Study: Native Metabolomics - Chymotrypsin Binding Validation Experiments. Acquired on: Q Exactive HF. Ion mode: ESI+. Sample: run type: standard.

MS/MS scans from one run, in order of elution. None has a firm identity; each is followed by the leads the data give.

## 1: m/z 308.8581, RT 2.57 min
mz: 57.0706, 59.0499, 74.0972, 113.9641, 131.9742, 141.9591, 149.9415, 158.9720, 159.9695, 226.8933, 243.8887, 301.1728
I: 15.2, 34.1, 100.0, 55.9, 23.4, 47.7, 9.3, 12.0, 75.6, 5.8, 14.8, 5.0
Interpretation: Reads as inorganic or metal-containing ion.

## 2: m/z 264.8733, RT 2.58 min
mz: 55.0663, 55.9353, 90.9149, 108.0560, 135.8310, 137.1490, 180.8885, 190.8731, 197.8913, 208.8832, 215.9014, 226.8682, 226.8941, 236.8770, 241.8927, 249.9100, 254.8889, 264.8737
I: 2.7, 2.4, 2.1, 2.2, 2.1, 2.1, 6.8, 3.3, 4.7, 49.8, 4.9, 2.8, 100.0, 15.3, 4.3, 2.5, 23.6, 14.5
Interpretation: Reads as inorganic or metal-containing ion.

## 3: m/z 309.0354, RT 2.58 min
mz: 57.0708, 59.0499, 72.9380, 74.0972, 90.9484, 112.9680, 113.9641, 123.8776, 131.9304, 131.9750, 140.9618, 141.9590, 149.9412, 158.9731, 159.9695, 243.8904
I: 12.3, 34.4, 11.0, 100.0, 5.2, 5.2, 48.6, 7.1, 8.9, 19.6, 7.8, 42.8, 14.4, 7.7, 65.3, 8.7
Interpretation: Reads as inorganic or metal-containing ion.

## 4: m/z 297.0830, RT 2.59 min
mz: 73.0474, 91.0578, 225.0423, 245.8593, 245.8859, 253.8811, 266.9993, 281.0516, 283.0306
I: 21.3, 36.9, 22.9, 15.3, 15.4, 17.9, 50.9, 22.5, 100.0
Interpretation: Probably not a sample metabolite as such: iron adduct ion, FeC10H25O4S+.

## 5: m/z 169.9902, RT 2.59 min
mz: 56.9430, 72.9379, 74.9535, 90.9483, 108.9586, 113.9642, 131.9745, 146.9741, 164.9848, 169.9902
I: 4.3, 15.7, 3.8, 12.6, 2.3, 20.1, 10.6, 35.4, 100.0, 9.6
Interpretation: Reads as inorganic or metal-containing ion.

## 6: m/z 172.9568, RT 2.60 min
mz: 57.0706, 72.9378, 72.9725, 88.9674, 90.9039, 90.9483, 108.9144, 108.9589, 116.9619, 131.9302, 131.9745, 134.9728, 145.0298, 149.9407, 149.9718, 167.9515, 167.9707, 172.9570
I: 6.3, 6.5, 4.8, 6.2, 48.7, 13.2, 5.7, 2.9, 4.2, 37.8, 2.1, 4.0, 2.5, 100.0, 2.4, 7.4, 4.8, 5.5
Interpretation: Reads as inorganic or metal-containing ion.

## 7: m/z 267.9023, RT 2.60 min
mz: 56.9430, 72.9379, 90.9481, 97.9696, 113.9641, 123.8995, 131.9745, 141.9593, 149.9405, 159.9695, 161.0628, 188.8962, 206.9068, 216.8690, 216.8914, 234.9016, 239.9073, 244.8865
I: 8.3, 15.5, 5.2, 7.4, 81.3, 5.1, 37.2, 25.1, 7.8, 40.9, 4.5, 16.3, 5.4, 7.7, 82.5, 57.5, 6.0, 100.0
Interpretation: Reads as inorganic or metal-containing ion.

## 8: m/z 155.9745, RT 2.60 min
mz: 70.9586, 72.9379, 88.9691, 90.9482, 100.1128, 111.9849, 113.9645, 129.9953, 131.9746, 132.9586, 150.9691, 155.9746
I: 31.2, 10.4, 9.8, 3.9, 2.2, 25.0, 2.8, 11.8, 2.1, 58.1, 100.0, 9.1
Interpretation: Reads as inorganic or metal-containing ion.
